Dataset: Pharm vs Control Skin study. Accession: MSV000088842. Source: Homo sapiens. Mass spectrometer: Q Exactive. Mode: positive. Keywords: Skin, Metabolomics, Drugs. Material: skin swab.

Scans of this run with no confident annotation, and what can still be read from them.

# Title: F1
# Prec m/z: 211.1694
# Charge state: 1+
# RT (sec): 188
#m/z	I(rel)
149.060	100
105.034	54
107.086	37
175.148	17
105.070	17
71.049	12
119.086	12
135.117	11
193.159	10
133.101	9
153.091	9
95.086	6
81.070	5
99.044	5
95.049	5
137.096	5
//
Ion C13H23O2+, likely [M+H]+ of C13H22O2; structure open.

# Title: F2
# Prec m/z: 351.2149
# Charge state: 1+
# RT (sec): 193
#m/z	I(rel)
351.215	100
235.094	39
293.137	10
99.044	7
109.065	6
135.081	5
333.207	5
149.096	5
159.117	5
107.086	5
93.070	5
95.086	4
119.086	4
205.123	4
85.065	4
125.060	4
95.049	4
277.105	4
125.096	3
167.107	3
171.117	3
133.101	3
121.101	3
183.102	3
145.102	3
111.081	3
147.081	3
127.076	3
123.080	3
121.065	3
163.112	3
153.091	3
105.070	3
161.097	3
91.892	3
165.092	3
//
Best ion formula, uncertain: C18H32NaO5+.
Fragment ions: 85.065 C5H9O+; 93.070 C7H9+; 95.049 C6H7O+; 95.086 C7H11+; 99.044 C5H7O2+; 105.070 C8H9+; 107.086 C8H11+; 109.065 C7H9O+; 111.081 C7H11O+; 119.086 C9H11+; 121.065 C8H9O+; 121.101 C9H13+; 125.060 C7H9O2+; 125.096 C8H13O+; 127.076 C7H11O2+; 133.101 C10H13+; 135.081 C9H11O+; 145.102 C11H13+; 147.081 C10H11O+; 149.096 C10H13O+; 153.091 C9H13O2+ (C9H19NaO3 lost); 159.117 C12H15+ (C6H17NaO5 lost); 161.097 C11H13O+ (C7H19NaO4 lost); 163.112 C11H15O+ (C7H17NaO4 lost); 165.092 C10H13O2+ (C8H19NaO3 lost); 167.107 C10H15O2+ (C8H17NaO3 lost); 171.117 C13H15+ (C5H17NaO5 lost); 183.102 C10H15O3+ (C8H17NaO2 lost); 235.094 C11H16NaO4+ (C7H16O lost); 293.137 C14H22NaO5+ (C4H10 lost); 351.215 C18H32NaO5+ precursor

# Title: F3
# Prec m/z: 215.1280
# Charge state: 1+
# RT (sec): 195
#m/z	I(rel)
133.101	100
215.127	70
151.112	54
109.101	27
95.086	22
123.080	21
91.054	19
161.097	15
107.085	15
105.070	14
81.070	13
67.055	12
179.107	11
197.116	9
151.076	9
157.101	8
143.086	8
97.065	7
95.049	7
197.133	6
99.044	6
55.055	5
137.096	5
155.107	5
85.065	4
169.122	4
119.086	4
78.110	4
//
A weak lead: FA 11:2;O2, C11H18O4, [M+H]+.
Fragment ions: 55.055 C4H7+ (C7H12O4 lost); 67.055 C5H7+ (C6H12O4 lost); 81.070 C6H9+ (C5H10O4 lost); 85.065 C5H9O+ (C6H10O3 lost); 91.054 C7H7+ (C4H12O4 lost); 95.049 C6H7O+ (C5H12O3 lost); 95.086 C7H11+ (C4H8O4 lost); 97.065 C6H9O+ (C5H10O3 lost); 99.044 C5H7O2+ (C6H12O2 lost); 105.070 C8H9+ (C3H10O4 lost); 107.085 C8H11+ (C3H8O4 lost); 109.101 C8H13+ (C3H6O4 lost); 119.086 C9H11+ (C2H8O4 lost); 133.101 C10H13+ (CH6O4 lost); 137.096 C9H13O+ (C2H6O3 lost); 143.086 C11H11+ (H8O4 lost); 151.076 C9H11O2+ (C2H8O2 lost); 151.112 C10H15O+ (CH2O2 + H2O lost); 155.107 C9H15O2+ (C2H4O2 lost); 161.097 C11H13O+ (3 H2O lost); 169.122 C10H17O2+ (CH2O2 lost); 179.107 C11H15O2+ (2 H2O lost); 197.116 C11H17O3+ (H2O lost); 215.127 C11H19O4+ precursor

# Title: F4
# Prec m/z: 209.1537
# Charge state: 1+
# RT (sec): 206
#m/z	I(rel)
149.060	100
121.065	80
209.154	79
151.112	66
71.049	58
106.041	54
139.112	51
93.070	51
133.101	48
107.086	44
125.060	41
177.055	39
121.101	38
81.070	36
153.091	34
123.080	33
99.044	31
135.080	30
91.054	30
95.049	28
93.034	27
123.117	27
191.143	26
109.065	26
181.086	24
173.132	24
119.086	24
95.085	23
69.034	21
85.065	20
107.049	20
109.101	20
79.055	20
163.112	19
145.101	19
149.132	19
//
Ion C13H21O2+, likely [M+H]+ of C13H20O2; structure open.
Fragment ions: 69.034 C4H5O+ (C9H16O lost); 71.049 C4H7O+ (C9H14O lost); 79.055 C6H7+ (C7H14O2 lost); 81.070 C6H9+ (C7H12O2 lost); 85.065 C5H9O+ (C8H12O lost); 91.054 C7H7+ (C6H14O2 lost); 93.034 C6H5O+ (C7H16O lost); 93.070 C7H9+ (C6H12O2 lost); 95.049 C6H7O+ (C7H14O lost); 95.085 C7H11+ (C6H10O2 lost); 99.044 C5H7O2+ (C8H14 lost); 106.041 C7H6O+•; 107.049 C7H7O+ (C6H14O lost); 107.086 C8H11+ (C5H10O2 lost); 109.065 C7H9O+ (C6H12O lost); 109.101 C8H13+ (C5H8O2 lost); 119.086 C9H11+ (C4H10O2 lost); 121.065 C8H9O+ (C5H12O lost); 121.101 C9H13+ (C4H8O2 lost); 123.117 C9H15+ (C4H6O2 lost); 125.060 C7H9O2+ (C6H12 lost); 133.101 C10H13+ (C3H8O2 lost); 135.080 C9H11O+ (C4H10O lost); 139.112 C9H15O+ (C4H6O lost); 145.101 C11H13+ (C2H8O2 lost); 149.132 C11H17+ (C2H4O2 lost); 151.112 C10H15O+ (C3H6O lost); 153.091 C9H13O2+ (C4H8 lost); 163.112 C11H15O+ (C2H6O lost); 173.132 C13H17+ (2 H2O lost); 191.143 C13H19O+ (H2O lost); 209.154 C13H21O2+ precursor

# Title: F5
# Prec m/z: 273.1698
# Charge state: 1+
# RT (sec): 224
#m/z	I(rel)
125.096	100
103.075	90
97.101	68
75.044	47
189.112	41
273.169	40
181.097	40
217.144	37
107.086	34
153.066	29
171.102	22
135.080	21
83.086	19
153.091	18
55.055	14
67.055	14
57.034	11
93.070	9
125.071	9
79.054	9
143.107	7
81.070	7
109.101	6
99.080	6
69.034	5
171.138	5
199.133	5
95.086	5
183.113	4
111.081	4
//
Ion C14H25O5+, likely [M+H]+ of C14H24O5; structure open. A better scan would help confirm this.
Fragment ions: 55.055 C4H7+; 57.034 C3H5O+; 67.055 C5H7+; 69.034 C4H5O+; 75.044 C3H7O2+ (C11H18O3 lost); 79.054 C6H7+ (C8H18O5 lost); 81.070 C6H9+ (C8H16O5 lost); 83.086 C6H11+ (C8H14O5 lost); 93.070 C7H9+ (C7H16O5 lost); 95.086 C7H11+ (C7H14O5 lost); 97.101 C7H13+ (C7H12O5 lost); 99.080 C6H11O+ (C8H14O4 lost); 103.075 C5H11O2+ (C9H14O3 lost); 107.086 C8H11+ (C6H14O5 lost); 109.101 C8H13+ (C6H12O5 lost); 111.081 C7H11O+ (C7H14O4 lost); 125.096 C8H13O+ (C6H12O4 lost); 135.080 C9H11O+ (C5H14O4 lost); 143.107 C8H15O2+ (C6H10O3 lost); 153.091 C9H13O2+ (C5H12O3 lost); 171.102 C9H15O3+ (C5H10O2 lost); 171.138 C10H19O2+ (C4H6O3 lost); 189.112 C9H17O4+ (C5H8O lost); 199.133 C11H19O3+ (C3H6O2 lost); 217.144 C11H21O4+ (C3H4O lost); 273.169 C14H25O5+ precursor

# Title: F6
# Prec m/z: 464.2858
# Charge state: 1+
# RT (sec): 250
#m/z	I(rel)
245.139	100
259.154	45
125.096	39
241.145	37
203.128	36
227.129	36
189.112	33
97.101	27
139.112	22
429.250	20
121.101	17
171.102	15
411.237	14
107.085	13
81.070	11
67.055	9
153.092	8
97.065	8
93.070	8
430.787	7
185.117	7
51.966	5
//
Best ion formula, uncertain: C22H42NO9+.
Fragment ions: 67.055 C5H7+; 81.070 C6H9+; 93.070 C7H9+; 97.065 C6H9O+; 97.101 C7H13+; 107.085 C8H11+; 121.101 C9H13+; 125.096 C8H13O+; 139.112 C9H15O+; 153.092 C9H13O2+; 171.102 C9H15O3+; 185.117 C10H17O3+; 189.112 C9H17O4+; 203.128 C10H19O4+; 227.129 C12H19O4+; 245.139 C12H21O5+; 259.154 C13H23O5+; 429.250 C22H37O8+ (H2O + NH3 lost)

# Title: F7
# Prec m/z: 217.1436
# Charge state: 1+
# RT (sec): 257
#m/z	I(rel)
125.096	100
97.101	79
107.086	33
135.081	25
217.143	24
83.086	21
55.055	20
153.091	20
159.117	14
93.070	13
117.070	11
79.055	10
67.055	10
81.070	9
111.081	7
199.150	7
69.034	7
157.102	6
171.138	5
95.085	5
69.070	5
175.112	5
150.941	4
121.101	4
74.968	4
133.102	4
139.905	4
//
Tentatively azelaic acid monoethyl ester, CCOC(=O)CCCCCCCC(=O)O or a related isomer (C11H20O4, [M+H]+).
Chance of each structure for C11H20O4 [M+H]+: azelaic acid monoethyl ester, CCOC(=O)CCCCCCCC(=O)O 0.46; Undecanedioic acid, O=C(O)CCCCCCCCCC(=O)O 0.03; something else 0.51
Fragment ions: 55.055 C4H7+ (C7H14O4 lost); 67.055 C5H7+ (C6H14O4 lost); 69.034 C4H5O+ (C7H16O3 lost); 69.070 C5H9+ (C6H12O4 lost); 79.055 C6H7+ (C5H14O4 lost); 81.070 C6H9+ (C5H12O4 lost); 83.086 C6H11+ (C5H10O4 lost); 93.070 C7H9+ (C4H12O4 lost); 95.085 C7H11+ (C4H10O4 lost); 97.101 C7H13+ (C4H8O4 lost); 107.086 C8H11+ (C3H10O4 lost); 111.081 C7H11O+ (C4H10O3 lost); 117.070 C9H9+ (C2H12O4 lost); 121.101 C9H13+ (C2H8O4 lost); 125.096 C8H13O+ (C3H8O3 lost); 133.102 C10H13+ (CH8O4 lost); 135.081 C9H11O+ (C2H10O3 lost); 153.091 C9H13O2+ (C2H8O2 lost); 171.138 C10H19O2+ (CH2O2 lost); 217.143 C11H21O4+ precursor

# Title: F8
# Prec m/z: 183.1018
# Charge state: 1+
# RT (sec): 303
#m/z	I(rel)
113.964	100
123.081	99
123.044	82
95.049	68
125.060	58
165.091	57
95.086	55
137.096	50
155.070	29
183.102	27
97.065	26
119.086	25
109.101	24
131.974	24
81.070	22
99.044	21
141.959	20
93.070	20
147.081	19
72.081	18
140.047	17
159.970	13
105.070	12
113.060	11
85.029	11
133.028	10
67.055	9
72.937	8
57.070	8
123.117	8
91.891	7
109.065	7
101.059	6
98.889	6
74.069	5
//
Ion C10H15O3+, likely [M+H]+ of C10H14O3; structure open.
Fragment ions: 57.070 C4H9+ (C6H6O3 lost); 67.055 C5H7+ (C5H8O3 lost); 81.070 C6H9+ (C4H6O3 lost); 85.029 C4H5O2+ (C6H10O lost); 93.070 C7H9+ (C3H6O3 lost); 95.049 C6H7O+ (C4H8O2 lost); 95.086 C7H11+ (C3H4O3 lost); 97.065 C6H9O+ (C4H6O2 lost); 99.044 C5H7O2+ (C5H8O lost); 101.059 C5H9O2+ (C5H6O lost); 105.070 C8H9+ (C2H6O3 lost); 109.065 C7H9O+ (C3H6O2 lost); 109.101 C8H13+ (C2H2O3 lost); 113.060 C6H9O2+ (C4H6O lost); 119.086 C9H11+ (CH2O2 + H2O lost); 123.044 C7H7O2+ (C3H8O lost); 125.060 C7H9O2+ (C3H6O lost); 137.096 C9H13O+ (CH2O2 lost); 140.047 C7H8O3+•; 147.081 C10H11O+ (2 H2O lost); 155.070 C8H11O3+ (C2H4 lost); 165.091 C10H13O2+ (H2O lost); 183.102 C10H15O3+ precursor

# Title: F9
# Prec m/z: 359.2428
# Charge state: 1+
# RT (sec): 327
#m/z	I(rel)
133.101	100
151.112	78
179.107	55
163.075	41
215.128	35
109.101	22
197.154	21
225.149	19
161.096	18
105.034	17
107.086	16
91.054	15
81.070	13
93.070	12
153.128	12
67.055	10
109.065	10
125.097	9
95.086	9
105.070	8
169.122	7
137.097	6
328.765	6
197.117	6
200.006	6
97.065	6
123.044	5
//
Candidate ion formulas, none certain: C19H35O6+, score 0.88. The first would be C19H34O6 as [M+H]+. Under C19H35O6+: fragment formulas: 225.149 C13H21O3+, 215.128 C11H19O4+, 197.154 C12H21O2+, 197.117 C11H17O3+, 179.107 C11H15O2+, 169.122 C10H17O2+, 163.075 C10H11O2+, 161.096 C11H13O+, 153.128 C10H17O+, 151.112 C10H15O+, 137.097 C9H13O+, 133.101 C10H13+, 125.097 C8H13O+, 123.044 C7H7O2+, 109.101 C8H13+, 109.065 C7H9O+, 107.086 C8H11+, 105.070 C8H9+, 105.034 C7H5O+, 97.065 C6H9O+, 95.086 C7H11+, 93.070 C7H9+, 91.054 C7H7+, 81.070 C6H9+, 67.055 C5H7+.

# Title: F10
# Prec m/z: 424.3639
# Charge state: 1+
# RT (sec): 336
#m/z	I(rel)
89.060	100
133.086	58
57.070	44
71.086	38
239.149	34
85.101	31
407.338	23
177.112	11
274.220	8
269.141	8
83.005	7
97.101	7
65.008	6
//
Tentatively Laureth-5, CCCCCCCCCCCCOCCOCCOCCOCCOCCO or a related isomer (C22H46O6, [M+NH4]+).
Chance of each structure for C22H46O6 [M+NH4]+: Laureth-5, CCCCCCCCCCCCOCCOCCOCCOCCOCCO 0.68; CCCCCC(C)CCCCCOCCOCCOCCOCCOCCO 0.07; CCCCCCCCC(C)CCOCCOCCOCCOCCOCCO 0.06; CCCCCCC(C)CCCCOCCOCCOCCOCCOCCO 0.03; something else 0.16
Fragment ions: 57.070 C4H9+; 71.086 C5H11+; 85.101 C6H13+; 97.101 C7H13+; 239.149 C10H23O6+ (C12H27N lost); 407.338 C22H47O6+ (NH3 lost)

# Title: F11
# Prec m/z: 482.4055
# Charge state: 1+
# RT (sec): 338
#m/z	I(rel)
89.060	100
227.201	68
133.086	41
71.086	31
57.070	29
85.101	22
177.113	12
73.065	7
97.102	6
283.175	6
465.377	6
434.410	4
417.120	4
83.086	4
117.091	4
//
Ion C25H56NO7+, likely [M+NH4]+ of C25H52O7; structure open. A better scan would help confirm this.
Chance of each structure for C25H52O7 [M+NH4]+: CCCCCCCCCCCCCOCCOCCOCCOCCOCCOCCO 0.39; CC(C)CCCCCCCCCCOCCOCCOCCOCCOCCOCCO 0.06; something else 0.55
Fragment ions: 57.070 C4H9+; 71.086 C5H11+; 73.065 C4H9O+; 83.086 C6H11+; 85.101 C6H13+; 97.102 C7H13+; 117.091 C6H13O2+; 227.201 C14H27O2+; 283.175 C12H27O7+ (C13H29N lost)

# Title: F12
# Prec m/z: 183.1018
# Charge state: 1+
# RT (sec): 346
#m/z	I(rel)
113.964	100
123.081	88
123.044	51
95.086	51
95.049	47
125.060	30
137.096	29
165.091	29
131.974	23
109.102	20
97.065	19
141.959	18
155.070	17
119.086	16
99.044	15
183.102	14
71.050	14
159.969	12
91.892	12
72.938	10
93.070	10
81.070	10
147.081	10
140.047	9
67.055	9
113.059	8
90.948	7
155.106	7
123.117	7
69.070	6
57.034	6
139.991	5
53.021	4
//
Ion C10H15O3+, likely [M+H]+ of C10H14O3; structure open.
Fragment ions: 57.034 C3H5O+ (C7H10O2 lost); 67.055 C5H7+ (C5H8O3 lost); 69.070 C5H9+ (C5H6O3 lost); 71.050 C4H7O+ (C6H8O2 lost); 81.070 C6H9+ (C4H6O3 lost); 93.070 C7H9+ (C3H6O3 lost); 95.049 C6H7O+ (C4H8O2 lost); 95.086 C7H11+ (C3H4O3 lost); 97.065 C6H9O+ (C4H6O2 lost); 99.044 C5H7O2+ (C5H8O lost); 109.102 C8H13+ (C2H2O3 lost); 113.059 C6H9O2+ (C4H6O lost); 119.086 C9H11+ (CH2O2 + H2O lost); 123.044 C7H7O2+ (C3H8O lost); 125.060 C7H9O2+ (C3H6O lost); 137.096 C9H13O+ (CH2O2 lost); 147.081 C10H11O+ (2 H2O lost); 155.070 C8H11O3+ (C2H4 lost); 155.106 C9H15O2+ (CO lost); 165.091 C10H13O2+ (H2O lost); 183.102 C10H15O3+ precursor

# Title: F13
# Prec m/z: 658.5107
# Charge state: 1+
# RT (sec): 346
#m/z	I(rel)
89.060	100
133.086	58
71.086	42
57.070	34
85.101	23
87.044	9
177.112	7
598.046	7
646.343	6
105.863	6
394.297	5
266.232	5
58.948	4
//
Tentatively C13-Alcohol-10-ethoxylate, CCCCCCCCCCCCCOCCOCCOCCOCCOCCOCCOCCOCCOCCOCCO or a related isomer (C33H68O11, [M+NH4]+).
Chance of each structure for C33H68O11 [M+NH4]+: C13-Alcohol-10-ethoxylate, CCCCCCCCCCCCCOCCOCCOCCOCCOCCOCCOCCOCCOCCOCCO 0.38; CC(C)CCCCCCCCCCOCCOCCOCCOCCOCCOCCOCCOCCOCCOCCO 0.04; something else 0.58
Fragment ions: 57.070 C4H9+; 71.086 C5H11+; 85.101 C6H13+; 87.044 C4H7O2+; 89.060 C4H9O2+; 133.086 C6H13O3+; 177.112 C8H17O4+

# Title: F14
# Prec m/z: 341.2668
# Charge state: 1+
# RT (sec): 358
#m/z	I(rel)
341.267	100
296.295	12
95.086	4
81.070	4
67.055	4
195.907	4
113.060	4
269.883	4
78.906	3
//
Ion formula C18H38NaO4+; adduct and structure open. Another ion of the same compound would help confirm this.

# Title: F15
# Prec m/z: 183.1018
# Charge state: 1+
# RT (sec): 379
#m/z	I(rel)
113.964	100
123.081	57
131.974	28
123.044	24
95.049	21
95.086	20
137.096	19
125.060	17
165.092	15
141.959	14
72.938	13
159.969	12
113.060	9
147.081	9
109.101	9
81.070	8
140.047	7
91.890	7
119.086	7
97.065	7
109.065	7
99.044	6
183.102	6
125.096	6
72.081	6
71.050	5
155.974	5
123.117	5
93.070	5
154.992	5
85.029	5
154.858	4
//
Ion C10H15O3+, likely [M+H]+ of C10H14O3; structure open.
Fragment ions: 71.050 C4H7O+ (C6H8O2 lost); 81.070 C6H9+ (C4H6O3 lost); 85.029 C4H5O2+ (C6H10O lost); 93.070 C7H9+ (C3H6O3 lost); 95.049 C6H7O+ (C4H8O2 lost); 95.086 C7H11+ (C3H4O3 lost); 97.065 C6H9O+ (C4H6O2 lost); 99.044 C5H7O2+ (C5H8O lost); 109.065 C7H9O+ (C3H6O2 lost); 109.101 C8H13+ (C2H2O3 lost); 113.060 C6H9O2+ (C4H6O lost); 119.086 C9H11+ (CH2O2 + H2O lost); 123.044 C7H7O2+ (C3H8O lost); 125.060 C7H9O2+ (C3H6O lost); 125.096 C8H13O+ (C2H2O2 lost); 137.096 C9H13O+ (CH2O2 lost); 147.081 C10H11O+ (2 H2O lost); 165.092 C10H13O2+ (H2O lost); 183.102 C10H15O3+ precursor

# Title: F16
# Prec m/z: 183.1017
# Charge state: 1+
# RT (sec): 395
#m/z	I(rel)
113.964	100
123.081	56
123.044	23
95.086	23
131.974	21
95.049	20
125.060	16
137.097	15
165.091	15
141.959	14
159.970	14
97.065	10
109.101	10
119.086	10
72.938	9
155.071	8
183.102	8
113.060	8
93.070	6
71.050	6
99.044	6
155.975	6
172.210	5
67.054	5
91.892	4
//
Ion C10H15O3+, likely [M+H]+ of C10H14O3; structure open.
Fragment ions: 67.054 C5H7+ (C5H8O3 lost); 71.050 C4H7O+ (C6H8O2 lost); 93.070 C7H9+ (C3H6O3 lost); 95.049 C6H7O+ (C4H8O2 lost); 95.086 C7H11+ (C3H4O3 lost); 97.065 C6H9O+ (C4H6O2 lost); 99.044 C5H7O2+ (C5H8O lost); 109.101 C8H13+ (C2H2O3 lost); 113.060 C6H9O2+ (C4H6O lost); 119.086 C9H11+ (CH2O2 + H2O lost); 123.044 C7H7O2+ (C3H8O lost); 125.060 C7H9O2+ (C3H6O lost); 137.097 C9H13O+ (CH2O2 lost); 155.071 C8H11O3+ (C2H4 lost); 165.091 C10H13O2+ (H2O lost); 183.102 C10H15O3+ precursor
